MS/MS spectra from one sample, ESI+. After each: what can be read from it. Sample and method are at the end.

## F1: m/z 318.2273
TALL: [156.1020 [C8H14NO2+ loss of C8H18O3]	128.1069 [C7H14NO+ loss of C9H18O4]]
SHORT: [294.9191	277.1409	155.0702]
Assignment: Tentative composition C16H32NO5+. This ion alone may not settle the call. RT 435 s.

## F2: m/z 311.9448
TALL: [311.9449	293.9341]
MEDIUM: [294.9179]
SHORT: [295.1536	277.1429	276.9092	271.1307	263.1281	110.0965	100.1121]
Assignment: Neutral losses: NH3 to 294.9179, H2O to 293.9341. RT 438 s.

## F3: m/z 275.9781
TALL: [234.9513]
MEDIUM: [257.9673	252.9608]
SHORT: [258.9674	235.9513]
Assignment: Reads as inorganic or metal-containing ion. RT 439 s.

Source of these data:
Source given for the study: environmental samples
MS platform: Q Exactive
Preparation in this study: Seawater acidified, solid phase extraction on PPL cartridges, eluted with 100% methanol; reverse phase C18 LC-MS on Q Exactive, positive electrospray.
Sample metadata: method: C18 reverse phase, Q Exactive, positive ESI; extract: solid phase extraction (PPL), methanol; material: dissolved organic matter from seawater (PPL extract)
Dataset: Lab ETNP 2017 and 2018
Accession: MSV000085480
